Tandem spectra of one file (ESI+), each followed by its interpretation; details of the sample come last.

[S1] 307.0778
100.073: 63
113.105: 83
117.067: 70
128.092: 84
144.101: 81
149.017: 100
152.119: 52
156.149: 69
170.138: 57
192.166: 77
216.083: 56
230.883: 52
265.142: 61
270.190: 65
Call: By mass alone: 144.101 C7H14NO2+. No formula scored well. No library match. Retention time: 6.0 min. CE 22.1.

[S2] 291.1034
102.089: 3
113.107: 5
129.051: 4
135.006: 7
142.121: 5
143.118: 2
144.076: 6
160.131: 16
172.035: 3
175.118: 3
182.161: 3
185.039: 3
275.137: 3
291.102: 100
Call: Losses from the precursor: C6H10O5 to 129.051. No formula scored well. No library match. Retention time: 6.1 min. CE 21.

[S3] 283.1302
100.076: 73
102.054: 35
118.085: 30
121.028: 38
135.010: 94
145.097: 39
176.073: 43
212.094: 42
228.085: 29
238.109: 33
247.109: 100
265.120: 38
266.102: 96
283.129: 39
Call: Ion C10H23N2O5S+, likely [M+H]+ of C10H22N2O5S; structure open. Confidence 0.73. Retention time: 6.1 min. CE 20.
Peak assignments: 283.129 = C10H23N2O5S+ precursor; 266.102 = C10H20NO5S+ loss of NH3; 265.120 = C10H21N2O4S+ loss of H2O; 247.109 = C10H19N2O3S+ loss of 2 H2O; 238.109 = C9H20NO4S+ loss of CH3NO; 176.073 = C7H14NO2S+ loss of C3H9NO3; 135.010 = C4H7O3S+ loss of C6H16N2O2; 118.085 = C5H12NO2+ loss of C5H11NO3S; 102.054 = C4H8NO2+ loss of C6H15NO3S; 100.076 = C5H10NO+ loss of C5H13NO4S

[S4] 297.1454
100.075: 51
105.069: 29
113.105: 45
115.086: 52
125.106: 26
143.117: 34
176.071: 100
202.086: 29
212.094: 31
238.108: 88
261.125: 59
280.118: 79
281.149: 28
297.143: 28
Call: Losses from the precursor: NH3 to 280.118. By mass alone: 143.117 C7H15N2O+, 125.106 C7H13N2+, 115.086 C5H11N2O+, 105.069 C8H9+. No formula scored well. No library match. Retention time: 6.1 min. CE 21.

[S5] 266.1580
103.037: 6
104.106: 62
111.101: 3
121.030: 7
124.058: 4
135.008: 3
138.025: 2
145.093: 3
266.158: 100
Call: Ion formula probably C11H24NO6+. Confidence 0.56. Retention time: 6.2 min. CE 19.
Peak assignments: 266.158 = C11H24NO6+ precursor; 104.106 = C5H14NO+ loss of C6H10O5; 103.037 = C4H7O3+ loss of C7H17NO3

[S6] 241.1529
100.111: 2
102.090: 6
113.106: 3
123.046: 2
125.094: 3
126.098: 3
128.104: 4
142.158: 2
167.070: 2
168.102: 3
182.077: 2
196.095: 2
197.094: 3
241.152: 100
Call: Ion formula probably C12H21N2O3+. This spectrum alone may not be enough to confirm it. Retention time: 6.2 min. CE 17.

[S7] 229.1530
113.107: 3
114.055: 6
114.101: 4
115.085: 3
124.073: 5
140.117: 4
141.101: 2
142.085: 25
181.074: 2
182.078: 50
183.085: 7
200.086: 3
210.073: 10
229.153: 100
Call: Ion formula probably C11H21N2O3+. This spectrum alone may not be enough to confirm it. Retention time: 6.2 min. CE 16.

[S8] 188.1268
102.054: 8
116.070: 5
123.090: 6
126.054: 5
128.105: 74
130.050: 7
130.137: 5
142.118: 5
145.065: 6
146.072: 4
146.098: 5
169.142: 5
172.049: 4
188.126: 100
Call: Ion formula C9H18NO3+; adduct and structure open. A better scan would help confirm this. Retention time: 6.2 min. CE 13.

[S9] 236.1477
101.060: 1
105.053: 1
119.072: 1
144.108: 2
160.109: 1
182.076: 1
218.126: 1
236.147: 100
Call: Ion formula C10H22NO5+; adduct and structure open. This ion alone may not settle the call. Retention time: 6.2 min. CE 16.

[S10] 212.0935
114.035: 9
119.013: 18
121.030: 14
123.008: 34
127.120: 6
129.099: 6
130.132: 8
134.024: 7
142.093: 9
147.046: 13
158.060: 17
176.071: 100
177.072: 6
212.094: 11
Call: Losses from the precursor: 2 H2O to 176.071, C3H9NO2 to 121.030. No formula scored well. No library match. Retention time: 6.2 min. CE 14.5.

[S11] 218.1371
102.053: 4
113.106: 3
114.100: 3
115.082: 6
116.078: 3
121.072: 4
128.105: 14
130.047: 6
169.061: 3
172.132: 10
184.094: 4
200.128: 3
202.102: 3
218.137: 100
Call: Ion formula C10H20NO4+; adduct and structure open. Retention time: 6.3 min. CE 15.

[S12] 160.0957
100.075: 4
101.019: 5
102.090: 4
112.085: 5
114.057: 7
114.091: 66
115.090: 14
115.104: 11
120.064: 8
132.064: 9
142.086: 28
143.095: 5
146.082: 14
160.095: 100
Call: Ion C7H14NO3+, likely [M+H]+ of C7H13NO3; structure open. Confidence 0.85. Retention time: 6.3 min. CE 10.
Peak assignments: 160.095 = C7H14NO3+ precursor; 142.086 = C7H12NO2+ loss of H2O; 132.064 = C5H10NO3+ loss of C2H4; 120.064 = C4H10NO3+ loss of C3H4; 114.091 = C6H12NO+ loss of CH2O2; 102.090 = C5H12NO+ loss of C2H2O2; 100.075 = C5H10NO+ loss of C2H4O2

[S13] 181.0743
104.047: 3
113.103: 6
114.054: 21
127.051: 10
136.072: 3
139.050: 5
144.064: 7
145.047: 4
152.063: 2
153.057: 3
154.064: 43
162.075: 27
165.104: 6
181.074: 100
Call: Losses from the precursor: HCN to 154.064. By mass alone: 154.064 C11H8N+. No formula scored well. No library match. Retention time: 6.3 min. CE 12.

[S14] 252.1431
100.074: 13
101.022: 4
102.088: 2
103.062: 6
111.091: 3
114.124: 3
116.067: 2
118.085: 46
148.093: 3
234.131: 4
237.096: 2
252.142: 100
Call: By mass alone: 118.085 C5H12NO2+. Tentative formulas, best first: C10H22NO6+ (42% of fragment height). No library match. Retention time: 6.4 min. CE 18.

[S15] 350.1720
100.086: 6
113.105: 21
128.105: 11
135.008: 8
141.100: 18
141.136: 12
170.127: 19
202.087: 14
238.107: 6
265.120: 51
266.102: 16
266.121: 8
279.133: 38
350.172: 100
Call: Probably not a sample metabolite as such: iron adduct ion, FeC15H34O5+. Confidence 0.57. Retention time: 6.4 min. CE 26.

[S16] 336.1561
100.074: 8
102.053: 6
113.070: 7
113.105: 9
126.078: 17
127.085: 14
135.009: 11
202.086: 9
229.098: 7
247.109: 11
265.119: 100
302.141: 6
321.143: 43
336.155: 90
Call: By mass alone: 127.085 C6H11N2O+, 113.070 C5H9N2O+. No formula scored well. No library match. Retention time: 6.4 min. CE 24.

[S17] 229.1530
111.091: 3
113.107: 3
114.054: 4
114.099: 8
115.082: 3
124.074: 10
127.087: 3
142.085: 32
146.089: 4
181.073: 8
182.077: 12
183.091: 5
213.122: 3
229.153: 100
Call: Ion formula probably C11H21N2O3+. Confidence 0.60. Retention time: 6.4 min. CE 16.
Peak assignments: 229.153 = C11H21N2O3+ precursor; 213.122 = C10H17N2O3+ loss of CH4; 142.085 = C7H12NO2+ loss of C4H9NO; 124.074 = C7H10NO+ loss of C4H11NO2; 114.054 = C5H8NO2+ loss of C6H13NO; 113.107 = C6H13N2+ loss of C5H8O3; 111.091 = C6H11N2+ loss of C5H10O3

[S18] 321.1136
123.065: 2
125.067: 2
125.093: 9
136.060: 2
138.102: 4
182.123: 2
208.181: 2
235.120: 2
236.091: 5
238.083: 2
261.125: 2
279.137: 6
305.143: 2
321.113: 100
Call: By mass alone: 123.065 C5H7N4+. No formula scored well. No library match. Retention time: 6.4 min. CE 23.

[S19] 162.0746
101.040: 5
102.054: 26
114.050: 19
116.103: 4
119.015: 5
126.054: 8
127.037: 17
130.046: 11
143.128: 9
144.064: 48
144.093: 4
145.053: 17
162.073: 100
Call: Ion C6H12NO4+, likely [M+H]+ of C6H11NO4; structure open. Confidence 0.85. Retention time: 6.5 min. CE 10.5.
Peak assignments: 162.073 = C6H12NO4+ precursor; 144.064 = C6H10NO3+ loss of H2O; 127.037 = C6H7O3+ loss of H2O + NH3; 126.054 = C6H8NO2+ loss of 2 H2O; 102.054 = C4H8NO2+ loss of C2H4O2

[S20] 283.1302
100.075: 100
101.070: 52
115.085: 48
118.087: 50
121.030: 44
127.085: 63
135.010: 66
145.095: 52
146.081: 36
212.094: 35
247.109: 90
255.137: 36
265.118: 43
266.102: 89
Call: Losses from the precursor: NH3 to 266.102, H2O to 265.118, 2 H2O to 247.109. By mass alone: 127.085 C6H11N2O+, 115.085 C5H11N2O+, 101.070 C4H9N2O+, 100.075 C5H10NO+. No formula scored well. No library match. Retention time: 6.5 min. CE 20.

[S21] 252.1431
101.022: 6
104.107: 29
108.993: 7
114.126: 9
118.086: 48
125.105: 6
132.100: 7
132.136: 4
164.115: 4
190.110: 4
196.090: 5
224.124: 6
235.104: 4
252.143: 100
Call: By mass alone: 114.126 C7H16N+. No formula scored well. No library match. Retention time: 6.5 min. CE 18.

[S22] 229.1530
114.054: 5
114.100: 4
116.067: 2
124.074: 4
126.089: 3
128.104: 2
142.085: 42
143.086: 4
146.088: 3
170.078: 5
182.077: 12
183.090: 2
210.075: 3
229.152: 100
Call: Tentatively Tmap, CC(C(=O)N1CCCC1C(=O)[O-])[N+](C)(C)C (C11H21N2O3, [M]+). A better scan would help confirm this. Confidence 0.63. Retention time: 6.5 min. CE 16.
Ranked candidates for C11H20N2O3 [M]+: 0.63 Tmap, CC(C(=O)N1CCCC1C(=O)[O-])[N+](C)(C)C; 0.37 none of these
Peak assignments: 229.152 = C11H21N2O3+ precursor; 142.085 = C7H12NO2+ loss of C4H9NO; 126.089 = C7H12NO+ loss of C4H9NO2; 124.074 = C7H10NO+ loss of C4H11NO2; 114.054 = C5H8NO2+ loss of C6H13NO

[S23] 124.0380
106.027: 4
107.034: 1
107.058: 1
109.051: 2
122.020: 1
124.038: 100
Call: Losses from the precursor: H2O to 106.027. By mass alone: 107.034 C4H3N4+. No formula scored well. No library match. Retention time: 6.5 min. CE 7.

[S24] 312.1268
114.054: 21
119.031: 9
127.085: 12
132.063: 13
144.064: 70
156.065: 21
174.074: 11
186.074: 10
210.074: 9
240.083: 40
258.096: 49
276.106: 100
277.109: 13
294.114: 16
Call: Ion C11H22NO9+, likely [M+H]+ of C11H21NO9; structure open. Retention time: 6.6 min. CE 23.

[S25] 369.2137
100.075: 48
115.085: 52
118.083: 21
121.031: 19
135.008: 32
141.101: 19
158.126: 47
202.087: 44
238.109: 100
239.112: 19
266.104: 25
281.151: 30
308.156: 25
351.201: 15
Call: By mass alone: 141.101 C7H13N2O+, 100.075 C5H10NO+. No formula scored well. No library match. Retention time: 6.6 min. CE 27.

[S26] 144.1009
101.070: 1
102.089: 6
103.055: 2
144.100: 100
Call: Ion formula C7H14NO2+; adduct and structure open. This ion alone may not settle the call. Retention time: 6.7 min. CE 9.

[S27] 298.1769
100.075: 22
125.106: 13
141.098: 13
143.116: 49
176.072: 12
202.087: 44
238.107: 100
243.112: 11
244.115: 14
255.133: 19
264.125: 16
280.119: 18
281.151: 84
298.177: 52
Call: By mass alone: 125.106 C7H13N2+, 100.075 C5H10NO+. No formula scored well. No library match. Retention time: 6.7 min. CE 21.

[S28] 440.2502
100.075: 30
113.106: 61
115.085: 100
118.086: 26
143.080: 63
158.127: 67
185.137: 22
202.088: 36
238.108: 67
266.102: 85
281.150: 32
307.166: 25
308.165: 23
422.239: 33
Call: Losses from the precursor: H2O to 422.239. By mass alone: 158.127 C7H16N3O+, 143.080 C6H11N2O2+, 115.085 C5H11N2O+, 113.106 C6H13N2+, 100.075 C5H10NO+. No formula scored well. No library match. Retention time: 6.7 min. CE 33.

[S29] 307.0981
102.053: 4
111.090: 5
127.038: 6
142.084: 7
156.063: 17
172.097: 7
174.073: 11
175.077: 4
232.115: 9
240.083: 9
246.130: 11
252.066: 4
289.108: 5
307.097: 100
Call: By mass alone: 142.084 C7H12NO2+, 127.038 C6H7O3+. No formula scored well. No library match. Retention time: 6.8 min. CE 22.1.

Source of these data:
Species: Homo sapiens
Acquired on: Agilent 6550 QTOF
Clinical group: unexplained infertility
Method: HILIC positive mode
Material: follicular fluid
Sample: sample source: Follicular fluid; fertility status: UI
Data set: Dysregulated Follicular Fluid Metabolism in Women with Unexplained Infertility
